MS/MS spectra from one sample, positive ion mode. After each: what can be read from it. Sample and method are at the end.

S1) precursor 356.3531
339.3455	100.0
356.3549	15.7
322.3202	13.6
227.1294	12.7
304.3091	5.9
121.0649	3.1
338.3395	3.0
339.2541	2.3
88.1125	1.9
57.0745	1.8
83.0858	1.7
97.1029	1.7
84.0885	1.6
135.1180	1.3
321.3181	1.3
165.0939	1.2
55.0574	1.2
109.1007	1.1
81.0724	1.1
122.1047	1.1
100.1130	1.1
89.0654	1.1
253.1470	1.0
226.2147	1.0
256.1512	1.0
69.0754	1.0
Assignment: Best ion formula, uncertain: C22H46NO2+. Much of the strong signal is not assigned to this ion. tR 4.3 min.

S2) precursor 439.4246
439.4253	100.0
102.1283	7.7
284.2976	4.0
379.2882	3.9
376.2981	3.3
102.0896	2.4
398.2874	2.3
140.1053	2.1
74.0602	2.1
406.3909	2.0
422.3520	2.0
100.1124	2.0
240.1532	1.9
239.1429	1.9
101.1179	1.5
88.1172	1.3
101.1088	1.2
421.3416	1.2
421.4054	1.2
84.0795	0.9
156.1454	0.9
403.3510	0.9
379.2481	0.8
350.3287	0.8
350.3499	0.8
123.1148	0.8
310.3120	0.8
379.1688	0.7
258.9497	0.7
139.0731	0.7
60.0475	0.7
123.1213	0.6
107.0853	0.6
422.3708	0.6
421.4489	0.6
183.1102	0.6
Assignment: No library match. No confident formula. Fragments with one fitting formula: 102.1283 C6H16N+, 100.1124 C6H14N+, 74.0602 C3H8NO+. tR 4.4 min.

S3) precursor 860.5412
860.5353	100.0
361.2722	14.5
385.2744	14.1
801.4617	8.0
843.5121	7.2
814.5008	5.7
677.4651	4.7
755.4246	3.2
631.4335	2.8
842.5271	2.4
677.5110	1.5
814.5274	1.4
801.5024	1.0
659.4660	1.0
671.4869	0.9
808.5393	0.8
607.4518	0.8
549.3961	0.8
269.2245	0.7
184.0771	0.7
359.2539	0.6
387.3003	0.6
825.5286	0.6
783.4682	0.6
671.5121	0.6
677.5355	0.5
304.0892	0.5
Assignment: Best ion formula, uncertain: C46H80NNaO10P+. This ion alone may not settle the call. (p = 0.69). tR 4.4 min.

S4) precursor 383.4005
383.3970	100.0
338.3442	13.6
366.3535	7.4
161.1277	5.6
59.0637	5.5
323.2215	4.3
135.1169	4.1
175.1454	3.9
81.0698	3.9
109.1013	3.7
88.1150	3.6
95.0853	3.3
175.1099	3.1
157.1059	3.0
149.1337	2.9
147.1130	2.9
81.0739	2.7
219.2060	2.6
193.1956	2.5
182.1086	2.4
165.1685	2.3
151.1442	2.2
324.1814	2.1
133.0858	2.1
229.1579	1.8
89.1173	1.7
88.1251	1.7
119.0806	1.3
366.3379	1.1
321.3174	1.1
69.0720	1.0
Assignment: Best ion formula, uncertain: C24H51N2O+. This scan alone may not settle the call. tR 4.4 min.

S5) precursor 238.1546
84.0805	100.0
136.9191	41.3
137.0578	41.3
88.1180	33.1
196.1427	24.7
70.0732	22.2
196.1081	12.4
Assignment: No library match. No confident formula. Neutral losses: C3H6 to 196.1081. Fragments with one fitting formula: 84.0805 C5H10N+. Possible markers: 84.0805 (lysine or pipecolate immonium). tR 4.4 min.

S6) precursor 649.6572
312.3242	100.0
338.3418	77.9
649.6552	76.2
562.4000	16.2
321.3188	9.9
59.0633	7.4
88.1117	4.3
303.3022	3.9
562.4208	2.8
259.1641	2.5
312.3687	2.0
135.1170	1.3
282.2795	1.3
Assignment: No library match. Formula candidates: C42H85N2O2+, score 0.42. tR 4.4 min.

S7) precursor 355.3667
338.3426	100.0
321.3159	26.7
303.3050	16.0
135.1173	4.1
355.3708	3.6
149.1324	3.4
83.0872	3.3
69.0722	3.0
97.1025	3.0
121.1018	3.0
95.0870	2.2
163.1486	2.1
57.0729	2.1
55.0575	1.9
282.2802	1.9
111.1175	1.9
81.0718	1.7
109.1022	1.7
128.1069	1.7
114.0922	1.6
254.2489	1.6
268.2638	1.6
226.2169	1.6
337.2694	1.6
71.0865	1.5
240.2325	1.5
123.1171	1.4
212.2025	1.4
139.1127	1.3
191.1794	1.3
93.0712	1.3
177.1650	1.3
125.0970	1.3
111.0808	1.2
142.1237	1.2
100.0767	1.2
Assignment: Assigned ions: 338.3426 C22H44NO+, 135.1173 C10H15+. Best ion formula, uncertain: C22H47N2O+. (p = 0.81). tR 4.5 min.

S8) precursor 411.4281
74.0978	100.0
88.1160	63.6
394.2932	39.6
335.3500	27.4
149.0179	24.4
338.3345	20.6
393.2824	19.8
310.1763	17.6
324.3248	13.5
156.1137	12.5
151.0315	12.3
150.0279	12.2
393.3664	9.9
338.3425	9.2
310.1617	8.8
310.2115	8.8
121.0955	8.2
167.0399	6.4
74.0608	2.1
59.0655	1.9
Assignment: Best ion formula, uncertain: C26H55N2O+. This scan alone may not settle the call. tR 4.5 min.

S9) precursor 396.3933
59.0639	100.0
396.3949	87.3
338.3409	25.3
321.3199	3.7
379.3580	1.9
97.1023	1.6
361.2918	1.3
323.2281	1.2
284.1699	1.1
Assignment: Best ion formula, uncertain: C24H50N3O+. This ion alone may not settle the call. tR 4.5 min.

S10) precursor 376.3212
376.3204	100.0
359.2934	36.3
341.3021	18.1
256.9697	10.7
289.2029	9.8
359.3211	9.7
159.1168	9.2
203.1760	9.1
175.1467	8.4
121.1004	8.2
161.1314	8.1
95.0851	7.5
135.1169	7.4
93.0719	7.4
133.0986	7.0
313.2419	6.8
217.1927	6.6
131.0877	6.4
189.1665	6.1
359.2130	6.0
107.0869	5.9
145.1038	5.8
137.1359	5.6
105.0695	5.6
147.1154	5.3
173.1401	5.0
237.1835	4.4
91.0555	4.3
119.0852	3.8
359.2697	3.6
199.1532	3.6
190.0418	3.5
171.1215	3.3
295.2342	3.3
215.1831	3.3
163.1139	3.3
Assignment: Ion formula C24H42NO2+; adduct and structure open. tR 4.6 min.

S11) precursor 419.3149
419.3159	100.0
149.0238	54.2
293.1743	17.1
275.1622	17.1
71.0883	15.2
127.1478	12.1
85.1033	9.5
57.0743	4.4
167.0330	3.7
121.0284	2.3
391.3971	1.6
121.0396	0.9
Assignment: Likely Diisononyl phthalate, CC(C)CCCCCCOC(=O)c1ccccc1C(=O)OCCCCCCC(C)C or a close isomer (C26H42O4, [M+H]+). Class: Benzene and substituted derivatives. (p = 0.76). tR 4.6 min.
Possible structures for C26H42O4 [M+H]+ (probability): Diisononyl phthalate, CC(C)CCCCCCOC(=O)c1ccccc1C(=O)OCCCCCCC(C)C 76% | Bis(3,5,5-trimethylhexyl) phthalate, CC(CCOC(=O)c1ccccc1C(=O)OCCC(C)CC(C)(C)C)CC(C)(C)C 8% | none of these 16%

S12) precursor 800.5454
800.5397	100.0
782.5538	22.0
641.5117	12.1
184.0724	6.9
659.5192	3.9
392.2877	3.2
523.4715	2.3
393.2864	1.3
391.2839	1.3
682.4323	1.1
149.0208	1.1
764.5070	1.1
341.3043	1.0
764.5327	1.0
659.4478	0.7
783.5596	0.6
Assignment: Best ion formula, uncertain: C43H79NO10P+. This scan alone may not settle the call. (p = 0.73). tR 4.7 min.

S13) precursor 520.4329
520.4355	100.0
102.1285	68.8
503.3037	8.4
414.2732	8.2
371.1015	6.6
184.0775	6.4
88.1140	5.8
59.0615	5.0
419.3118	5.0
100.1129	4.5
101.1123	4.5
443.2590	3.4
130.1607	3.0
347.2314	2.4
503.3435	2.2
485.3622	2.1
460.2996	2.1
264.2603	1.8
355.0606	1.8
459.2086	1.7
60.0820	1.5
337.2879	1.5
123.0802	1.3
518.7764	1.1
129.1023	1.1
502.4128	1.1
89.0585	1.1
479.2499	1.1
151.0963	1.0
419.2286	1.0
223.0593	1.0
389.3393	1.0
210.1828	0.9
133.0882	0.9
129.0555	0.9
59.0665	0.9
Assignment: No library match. No confident formula. Fragments with one fitting formula: 102.1285 C6H16N+, 100.1129 C6H14N+. tR 4.7 min.

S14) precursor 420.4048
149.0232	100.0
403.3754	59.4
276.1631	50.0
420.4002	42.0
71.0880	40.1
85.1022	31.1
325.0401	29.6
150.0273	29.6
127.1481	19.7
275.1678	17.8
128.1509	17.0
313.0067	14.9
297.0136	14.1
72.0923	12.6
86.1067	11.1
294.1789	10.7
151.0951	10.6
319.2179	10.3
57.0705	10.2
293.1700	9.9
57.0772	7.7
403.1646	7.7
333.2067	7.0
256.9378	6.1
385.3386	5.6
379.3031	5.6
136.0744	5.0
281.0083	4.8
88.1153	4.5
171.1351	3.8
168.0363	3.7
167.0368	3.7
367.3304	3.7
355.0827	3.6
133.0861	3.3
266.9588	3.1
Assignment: C24H54NO4+; most likely C24H50O4 as [M+NH4]+. No structure assigned. tR 4.7 min.

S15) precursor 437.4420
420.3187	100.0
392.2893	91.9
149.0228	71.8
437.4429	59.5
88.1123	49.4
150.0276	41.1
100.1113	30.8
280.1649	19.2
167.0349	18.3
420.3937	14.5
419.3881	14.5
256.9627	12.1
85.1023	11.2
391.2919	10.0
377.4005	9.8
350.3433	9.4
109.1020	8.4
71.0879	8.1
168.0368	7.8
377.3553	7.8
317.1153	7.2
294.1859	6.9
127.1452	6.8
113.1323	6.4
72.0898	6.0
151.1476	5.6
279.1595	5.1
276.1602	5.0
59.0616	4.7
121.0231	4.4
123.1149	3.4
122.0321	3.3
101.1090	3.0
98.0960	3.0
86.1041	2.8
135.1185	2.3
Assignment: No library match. No confident formula. Fragments with one fitting formula: 109.1020 C8H13+, 100.1113 C6H14N+, 88.1123 C5H14N+. tR 4.7 min.

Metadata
Source: Mus musculus
Study design: Lipidomics of plasma, kidney, sciatic nerve and retina from control (db/m) and diabetic (db/db) mice. The study compares diabetic with control animals within each tissue to look at microvascular complications.
Sample metadata: genotype: db/db; health: diabetic; enos background: +/+; material: kidney
Data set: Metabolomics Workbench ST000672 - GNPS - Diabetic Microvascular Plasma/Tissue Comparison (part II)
